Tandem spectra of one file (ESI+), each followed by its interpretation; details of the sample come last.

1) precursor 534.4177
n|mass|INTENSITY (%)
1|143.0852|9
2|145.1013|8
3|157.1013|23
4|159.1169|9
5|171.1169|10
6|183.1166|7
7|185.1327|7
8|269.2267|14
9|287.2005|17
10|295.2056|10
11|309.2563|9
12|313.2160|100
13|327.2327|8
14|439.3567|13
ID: Ion formula probably C32H56NO5+. This ion alone may not settle the call. Some main peaks are unassigned, so the spectrum may be mixed. Observed at 1165 s.

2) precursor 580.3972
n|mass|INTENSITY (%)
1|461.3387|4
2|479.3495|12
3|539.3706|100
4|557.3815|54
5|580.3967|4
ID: Ion formula probably C34H55NNaO5+. This ion alone may not settle the call. (p = 0.60). Observed at 1165 s.
Peak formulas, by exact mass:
  580.3967 C34H55NNaO5+ precursor
  479.3495 C30H48NaO3+

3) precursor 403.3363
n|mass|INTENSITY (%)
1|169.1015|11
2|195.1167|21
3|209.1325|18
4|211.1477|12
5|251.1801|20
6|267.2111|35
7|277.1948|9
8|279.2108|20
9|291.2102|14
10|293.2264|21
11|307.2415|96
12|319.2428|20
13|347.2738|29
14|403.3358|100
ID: Ion formula probably C30H43+. (p = 0.53). Observed at 1167 s.
Peak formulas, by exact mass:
  403.3358 C30H43+ precursor
  347.2738 C26H35+ (C4H8 lost)
  319.2428 C24H31+ (C6H12 lost)
  307.2415 C23H31+ (C7H12 lost)
  293.2264 C22H29+
  291.2102 C22H27+
  279.2108 C21H27+
  277.1948 C21H25+
  267.2111 C20H27+
  251.1801 C19H23+
  211.1477 C16H19+
  209.1325 C16H17+
  195.1167 C15H15+
  169.1015 C13H13+

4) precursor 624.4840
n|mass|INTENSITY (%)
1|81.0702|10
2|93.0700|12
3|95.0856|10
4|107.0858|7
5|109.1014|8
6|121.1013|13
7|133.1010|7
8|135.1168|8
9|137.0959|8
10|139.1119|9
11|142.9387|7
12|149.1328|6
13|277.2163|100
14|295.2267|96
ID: Ion formula probably C36H66NO7+. (p = 0.61). Observed at 1173 s.
Peak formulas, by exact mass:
  295.2267 C18H31O3+
  277.2163 C18H29O2+
  149.1328 C11H17+
  139.1119 C9H15O+
  137.0959 C9H13O+
  135.1168 C10H15+
  133.1010 C10H13+
  121.1013 C9H13+
  109.1014 C8H13+
  107.0858 C8H11+
  95.0856 C7H11+
  93.0700 C7H9+
  81.0702 C6H9+

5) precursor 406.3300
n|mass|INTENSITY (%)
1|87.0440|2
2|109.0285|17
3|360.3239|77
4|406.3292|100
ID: Ion C23H45NNaO3+, likely [M+Na]+ of C23H45NO3; structure open. (p = 0.70). Observed at 1178 s.
Peak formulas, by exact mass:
  406.3292 C23H45NNaO3+ precursor
  360.3239 C22H43NNaO+ (CH2O2 lost)
  109.0285 C6H5O2+
Possible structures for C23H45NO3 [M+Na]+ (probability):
  Serinolamide A, CCCCCCCCCCCCCC=CCCC(=O)N(C)C(CO)COC, p=0.28
  N-Stearoyl valine, CCCCCCCCCCCCCCCCCC(=O)NC(C(=O)O)C(C)C, p=0.05
  other, p=0.67

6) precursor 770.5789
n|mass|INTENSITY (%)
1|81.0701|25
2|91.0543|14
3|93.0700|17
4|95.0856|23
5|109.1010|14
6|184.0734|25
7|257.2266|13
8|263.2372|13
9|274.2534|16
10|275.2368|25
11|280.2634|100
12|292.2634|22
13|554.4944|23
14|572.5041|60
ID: A weak lead: HexCer 37:3;O4, C43H79NO10, [M+H]+. (p = 0.81). Observed at 1179 s.
Peak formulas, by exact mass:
  572.5041 C37H66NO3+
  292.2634 C19H34NO+
  280.2634 C18H34NO+
  275.2368 C19H31O+
  274.2534 C19H32N+
  263.2372 C18H31O+
  257.2266 C19H29+
  184.0734 C9H12O4+•
  109.1010 C8H13+
  95.0856 C7H11+
  93.0700 C7H9+
  91.0543 C7H7+
  81.0701 C6H9+

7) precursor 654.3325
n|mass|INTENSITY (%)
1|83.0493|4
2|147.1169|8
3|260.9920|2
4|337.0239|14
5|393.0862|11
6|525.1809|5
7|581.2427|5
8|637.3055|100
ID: [M+NH4]+ of C33H50O8P2; best candidate, uncertain: CC(C)(C)c1ccc(OP2(=O)OCC3(CO2)COP(=O)(Oc2ccc(C(C)(C)C)cc2C(C)(C)C)OC3)c(C(C)(C)C)c1. (p = 0.61). Observed at 1182 s.
Peak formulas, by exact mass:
  637.3055 C33H51O8P2+ (NH3 lost)
  581.2427 C29H43O8P2+ (C4H11N lost)
  525.1809 C25H35O8P2+
  393.0862 C15H23O8P2+
  337.0239 C11H15O8P2+
  147.1169 C11H15+
Possible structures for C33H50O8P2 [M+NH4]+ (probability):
  CC(C)(C)c1ccc(OP2(=O)OCC3(CO2)COP(=O)(Oc2ccc(C(C)(C)C)cc2C(C)(C)C)OC3)c(C(C)(C)C)c1, p=0.61
  other, p=0.39

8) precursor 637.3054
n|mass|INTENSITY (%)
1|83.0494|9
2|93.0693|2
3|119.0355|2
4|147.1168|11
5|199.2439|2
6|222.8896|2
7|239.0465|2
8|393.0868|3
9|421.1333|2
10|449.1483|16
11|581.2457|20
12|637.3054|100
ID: Ion C33H51O8P2+, likely [M+H]+ of C33H50O8P2; structure open. A better scan would help confirm this. (p = 0.71). Observed at 1182 s.
Peak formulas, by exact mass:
  637.3054 C33H51O8P2+ precursor
  581.2457 C29H43O8P2+ (C4H8 lost)
  449.1483 C19H31O8P2+
  421.1333 C21H27O5P2+
  393.0868 C15H23O8P2+
  239.0465 C11H12O4P+
  147.1168 C11H15+
  93.0693 C7H9+
  83.0494 C5H7O+
Possible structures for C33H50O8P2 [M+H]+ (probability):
  CC(C)(C)c1ccc(OP2(=O)OCC3(CO2)COP(=O)(Oc2ccc(C(C)(C)C)cc2C(C)(C)C)OC3)c(C(C)(C)C)c1, p=0.27
  other, p=0.73

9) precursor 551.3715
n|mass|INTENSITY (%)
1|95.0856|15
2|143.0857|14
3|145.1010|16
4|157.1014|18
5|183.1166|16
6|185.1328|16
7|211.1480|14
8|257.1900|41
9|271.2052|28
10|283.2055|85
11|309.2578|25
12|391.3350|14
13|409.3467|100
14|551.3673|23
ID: Small ions: 157.1014 C12H13+, 145.1010 C11H13+, 143.0857 C11H11+, 95.0856 C7H11+. Candidate ion formulas, none certain: C35H51O5+, score 0.20; C30H51N2O7+, score 0.09. Observed at 1183 s.

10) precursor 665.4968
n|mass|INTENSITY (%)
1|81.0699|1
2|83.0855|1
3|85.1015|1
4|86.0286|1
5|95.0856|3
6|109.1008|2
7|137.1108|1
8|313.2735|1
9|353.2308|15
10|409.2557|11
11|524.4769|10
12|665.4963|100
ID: Ion formula probably C35H71NO8P+. The selected precursor is its M+1 isotope peak. Observed at 1184 s.

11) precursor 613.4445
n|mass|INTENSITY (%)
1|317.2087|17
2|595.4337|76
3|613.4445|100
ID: Ion C36H62NaO6+, likely [M+Na]+ of C36H62O6; structure open. (p = 0.79). Observed at 1190 s.
Peak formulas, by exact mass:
  613.4445 C36H62NaO6+ precursor
  595.4337 C36H60NaO5+ (H2O lost)
  317.2087 C18H30NaO3+
Possible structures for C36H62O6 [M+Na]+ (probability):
  CCCCCC1OC1CC=CCCCCCCCC(=O)OOC(=O)CCCCCCCC=CCC1OC1CCCCC (in silico), p=0.12
  other, p=0.88

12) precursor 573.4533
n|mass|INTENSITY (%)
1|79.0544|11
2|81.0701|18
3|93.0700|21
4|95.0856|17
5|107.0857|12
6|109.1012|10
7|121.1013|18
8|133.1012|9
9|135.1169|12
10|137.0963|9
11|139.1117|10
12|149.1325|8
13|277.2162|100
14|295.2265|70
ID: Ion formula probably C36H61O5+. (p = 0.78). Observed at 1191 s.
Peak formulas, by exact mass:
  295.2265 C18H31O3+
  277.2162 C18H29O2+
  149.1325 C11H17+
  139.1117 C9H15O+
  137.0963 C9H13O+
  135.1169 C10H15+
  133.1012 C10H13+
  121.1013 C9H13+
  109.1012 C8H13+
  107.0857 C8H11+
  95.0856 C7H11+
  93.0700 C7H9+
  81.0701 C6H9+
  79.0544 C6H7+

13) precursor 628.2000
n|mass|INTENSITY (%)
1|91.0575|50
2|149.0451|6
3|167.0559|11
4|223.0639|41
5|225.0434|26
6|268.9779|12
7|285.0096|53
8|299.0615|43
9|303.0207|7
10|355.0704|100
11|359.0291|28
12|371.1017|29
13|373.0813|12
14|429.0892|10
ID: Reads as siloxane background ion. (p = 0.95). Observed at 1194 s.

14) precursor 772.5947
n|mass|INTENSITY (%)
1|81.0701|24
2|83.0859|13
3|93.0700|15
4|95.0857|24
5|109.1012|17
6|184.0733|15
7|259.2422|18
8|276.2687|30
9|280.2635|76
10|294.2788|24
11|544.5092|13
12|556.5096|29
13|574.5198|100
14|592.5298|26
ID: A weak lead: HexCer 37:2;O4, C43H81NO10, [M+H]+. (p = 0.68). Observed at 1195 s.
Peak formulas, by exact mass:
  592.5298 C37H70NO4+
  574.5198 C37H68NO3+
  544.5092 C36H66NO2+
  294.2788 C19H36NO+
  280.2635 C18H34NO+
  276.2687 C19H34N+
  259.2422 C19H31+
  184.0733 C9H12O4+•
  109.1012 C8H13+
  95.0857 C7H11+
  93.0700 C7H9+
  83.0859 C6H11+
  81.0701 C6H9+

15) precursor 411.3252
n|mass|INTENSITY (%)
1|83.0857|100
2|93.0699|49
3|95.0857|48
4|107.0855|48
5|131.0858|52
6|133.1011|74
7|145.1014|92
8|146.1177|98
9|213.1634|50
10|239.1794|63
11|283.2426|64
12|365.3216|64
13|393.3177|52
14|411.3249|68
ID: Small ions: 146.1177 C7H16NO2+, 145.1014 C11H13+, 133.1011 C10H13+, 131.0858 C10H11+, 107.0855 C8H11+, 95.0857 C7H11+, 93.0699 C7H9+, 83.0857 C6H11+. Observed at 1198 s.

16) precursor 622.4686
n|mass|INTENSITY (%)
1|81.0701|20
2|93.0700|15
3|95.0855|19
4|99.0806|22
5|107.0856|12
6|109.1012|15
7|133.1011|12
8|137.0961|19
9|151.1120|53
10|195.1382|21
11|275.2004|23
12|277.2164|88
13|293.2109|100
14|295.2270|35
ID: Ion C36H64NO7+, likely [M+NH4]+ of C36H60O7; structure open. (p = 0.85). Observed at 1200 s.
Peak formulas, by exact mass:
  295.2270 C18H31O3+
  293.2109 C18H29O3+
  277.2164 C18H29O2+
  275.2004 C18H27O2+
  195.1382 C12H19O2+
  151.1120 C10H15O+
  137.0961 C9H13O+
  133.1011 C10H13+
  109.1012 C8H13+
  107.0856 C8H11+
  99.0806 C6H11O+
  95.0855 C7H11+
  93.0700 C7H9+
  81.0701 C6H9+

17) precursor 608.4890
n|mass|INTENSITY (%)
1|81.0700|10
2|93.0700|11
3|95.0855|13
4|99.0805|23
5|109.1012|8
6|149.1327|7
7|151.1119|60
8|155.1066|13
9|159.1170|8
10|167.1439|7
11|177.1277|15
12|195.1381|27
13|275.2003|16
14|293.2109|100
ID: Ion C36H66NO6+, likely [M+NH4]+ of C36H62O6; structure open. (p = 0.77). Observed at 1200 s.
Peak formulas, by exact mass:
  293.2109 C18H29O3+
  275.2003 C18H27O2+
  195.1381 C12H19O2+
  177.1277 C12H17O+
  167.1439 C11H19O+
  159.1170 C12H15+
  155.1066 C9H15O2+
  151.1119 C10H15O+
  149.1327 C11H17+
  109.1012 C8H13+
  99.0805 C6H11O+
  95.0855 C7H11+
  93.0700 C7H9+
  81.0700 C6H9+

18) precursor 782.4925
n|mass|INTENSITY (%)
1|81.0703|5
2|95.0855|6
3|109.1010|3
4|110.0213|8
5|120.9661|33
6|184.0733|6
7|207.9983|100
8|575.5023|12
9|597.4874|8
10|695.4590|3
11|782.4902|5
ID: Likely the lipid PS 34:2 (C40H74NO10P, [M+Na]+). This ion alone may not settle the call. (p = 0.85). Observed at 1202 s.
Peak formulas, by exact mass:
  782.4902 C40H74NNaO10P+ precursor
  207.9983 C3H8NNaO6P+
  110.0213 C3H5NNaO2+
  95.0855 C7H11+
  81.0703 C6H9+

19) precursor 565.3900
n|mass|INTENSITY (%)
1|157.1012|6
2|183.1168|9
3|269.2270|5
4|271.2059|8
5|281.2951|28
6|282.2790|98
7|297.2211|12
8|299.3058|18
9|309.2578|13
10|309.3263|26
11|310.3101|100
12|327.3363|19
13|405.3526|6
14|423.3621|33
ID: Small ions: 157.1012 C12H13+. Observed at 1205 s.

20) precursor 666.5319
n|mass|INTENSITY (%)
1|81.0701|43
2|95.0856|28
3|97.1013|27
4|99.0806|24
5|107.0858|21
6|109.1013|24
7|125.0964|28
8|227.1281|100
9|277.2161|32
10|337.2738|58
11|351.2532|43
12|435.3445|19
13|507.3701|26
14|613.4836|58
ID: Candidate ion formulas, none certain: C39H72NO7+, score 0.85. Under C39H72NO7+: fragments: 613.4836 C39H65O5+, 507.3701 C30H51O6+, 351.2532 C21H35O4+, 337.2738 C21H37O3+, 277.2161 C18H29O2+, 227.1281 C12H19O4+, 125.0964 C8H13O+, 109.1013 C8H13+, 107.0858 C8H11+, 99.0806 C6H11O+, 97.1013 C7H13+, 95.0856 C7H11+, 81.0701 C6H9+. Observed at 1208 s.

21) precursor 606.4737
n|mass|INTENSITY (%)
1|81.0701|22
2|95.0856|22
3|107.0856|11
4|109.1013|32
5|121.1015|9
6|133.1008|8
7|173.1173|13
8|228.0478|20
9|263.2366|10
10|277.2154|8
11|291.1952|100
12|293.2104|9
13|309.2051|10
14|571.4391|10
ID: Ion C36H64NO6+, likely [M+NH4]+ of C36H60O6; structure open. (p = 0.89). Observed at 1221 s.
Peak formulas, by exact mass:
  571.4391 C36H59O5+ (H2O + NH3 lost)
  309.2051 C18H29O4+
  293.2104 C18H29O3+
  291.1952 C18H27O3+
  277.2154 C18H29O2+
  263.2366 C18H31O+
  173.1173 C9H17O3+
  133.1008 C10H13+
  121.1015 C9H13+
  109.1013 C8H13+
  107.0856 C8H11+
  95.0856 C7H11+
  81.0701 C6H9+

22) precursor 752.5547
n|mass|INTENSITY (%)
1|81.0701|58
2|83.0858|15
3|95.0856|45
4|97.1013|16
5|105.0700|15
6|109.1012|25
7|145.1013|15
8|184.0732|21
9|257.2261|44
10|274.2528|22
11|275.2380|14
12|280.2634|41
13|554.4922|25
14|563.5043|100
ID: Small ions: 145.1013 C11H13+, 109.1012 C8H13+, 105.0700 C8H9+, 97.1013 C7H13+, 95.0856 C7H11+, 83.0858 C6H11+, 81.0701 C6H9+. Observed at 1223 s.

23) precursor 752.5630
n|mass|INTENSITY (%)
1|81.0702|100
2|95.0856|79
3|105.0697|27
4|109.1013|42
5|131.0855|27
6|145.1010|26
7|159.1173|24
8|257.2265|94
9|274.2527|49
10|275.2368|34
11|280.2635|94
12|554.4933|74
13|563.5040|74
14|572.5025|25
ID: Likely the lipid HexCer 37:4;O3 (C43H77NO9, [M+H]+). (p = 0.72). Observed at 1224 s.
Peak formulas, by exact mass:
  572.5025 C37H66NO3+
  563.5040 C36H67O4+
  554.4933 C37H64NO2+
  280.2635 C18H34NO+
  275.2368 C19H31O+
  274.2527 C19H32N+
  257.2265 C19H29+
  159.1173 C12H15+
  145.1010 C11H13+
  131.0855 C10H11+
  109.1013 C8H13+
  105.0697 C8H9+
  95.0856 C7H11+
  81.0702 C6H9+

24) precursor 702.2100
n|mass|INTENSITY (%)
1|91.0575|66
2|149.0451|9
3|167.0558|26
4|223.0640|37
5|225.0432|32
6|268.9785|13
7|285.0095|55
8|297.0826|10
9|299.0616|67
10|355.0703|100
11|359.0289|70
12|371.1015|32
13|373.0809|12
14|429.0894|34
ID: Reads as siloxane background ion. (p = 0.95). Observed at 1225 s.

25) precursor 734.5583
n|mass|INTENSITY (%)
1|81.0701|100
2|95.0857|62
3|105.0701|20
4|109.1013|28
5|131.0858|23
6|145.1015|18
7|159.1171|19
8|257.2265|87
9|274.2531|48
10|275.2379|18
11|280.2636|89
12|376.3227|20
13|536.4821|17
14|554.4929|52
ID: Likely the lipid HexCer 37:4;O3 (C43H77NO9, [M+H-H2O]+). (p = 0.83). Observed at 1226 s.
Peak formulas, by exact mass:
  554.4929 C37H64NO2+
  536.4821 C37H62NO+
  376.3227 C24H42NO2+
  280.2636 C18H34NO+
  275.2379 C19H31O+
  274.2531 C19H32N+
  257.2265 C19H29+
  159.1171 C12H15+
  145.1015 C11H13+
  131.0858 C10H11+
  109.1013 C8H13+
  105.0701 C8H9+
  95.0857 C7H11+
  81.0701 C6H9+

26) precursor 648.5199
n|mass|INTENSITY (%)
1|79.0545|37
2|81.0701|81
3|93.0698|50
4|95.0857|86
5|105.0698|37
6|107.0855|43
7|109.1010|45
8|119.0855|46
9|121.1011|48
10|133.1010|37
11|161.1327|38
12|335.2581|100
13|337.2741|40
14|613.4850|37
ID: Ion formula probably C39H70NO6+. Observed at 1227 s.
Peak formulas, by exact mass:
  613.4850 C39H65O5+ (H2O + NH3 lost)
  337.2741 C21H37O3+
  335.2581 C21H35O3+
  161.1327 C12H17+
  133.1010 C10H13+
  121.1011 C9H13+
  119.0855 C9H11+
  109.1010 C8H13+
  107.0855 C8H11+
  105.0698 C8H9+
  95.0857 C7H11+
  93.0698 C7H9+
  81.0701 C6H9+
  79.0545 C6H7+

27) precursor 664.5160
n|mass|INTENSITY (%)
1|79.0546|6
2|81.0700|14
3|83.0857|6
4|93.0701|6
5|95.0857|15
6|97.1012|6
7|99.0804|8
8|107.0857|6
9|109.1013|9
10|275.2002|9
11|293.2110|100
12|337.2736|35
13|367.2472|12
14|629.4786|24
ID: Ion formula probably C39H70NO7+. Observed at 1227 s.
Peak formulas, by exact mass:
  629.4786 C39H65O6+ (H2O + NH3 lost)
  367.2472 C21H35O5+
  337.2736 C21H37O3+
  293.2110 C18H29O3+
  275.2002 C18H27O2+
  109.1013 C8H13+
  107.0857 C8H11+
  99.0804 C6H11O+
  97.1012 C7H13+
  95.0857 C7H11+
  93.0701 C7H9+
  83.0857 C6H11+
  81.0700 C6H9+
  79.0546 C6H7+

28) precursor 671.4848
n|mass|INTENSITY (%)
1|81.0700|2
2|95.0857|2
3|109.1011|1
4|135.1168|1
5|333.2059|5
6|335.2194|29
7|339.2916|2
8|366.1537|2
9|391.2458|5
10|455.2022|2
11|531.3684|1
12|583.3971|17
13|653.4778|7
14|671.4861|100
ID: Small ions: 95.0857 C7H11+, 81.0700 C6H9+. Observed at 1235 s.

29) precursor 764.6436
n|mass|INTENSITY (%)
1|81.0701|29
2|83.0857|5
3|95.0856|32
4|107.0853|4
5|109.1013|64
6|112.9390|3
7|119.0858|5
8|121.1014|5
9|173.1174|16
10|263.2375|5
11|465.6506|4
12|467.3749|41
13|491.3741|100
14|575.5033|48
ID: Ion formula probably C46H86NO7+. Observed at 1238 s.
Peak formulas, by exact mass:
  575.5033 C37H67O4+
  491.3741 C30H51O5+
  467.3749 C28H51O5+
  263.2375 C18H31O+
  173.1174 C9H17O3+
  121.1014 C9H13+
  119.0858 C9H11+
  109.1013 C8H13+
  95.0856 C7H11+
  83.0857 C6H11+
  81.0701 C6H9+

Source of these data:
Source: Fusarium culmorum
MS platform: Q-Exactive
Preparation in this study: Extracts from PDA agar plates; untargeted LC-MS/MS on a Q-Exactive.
Treatment: monoculture
Medium: PDA agar
Dataset: Fusarium - Serratia Interaction
Accession: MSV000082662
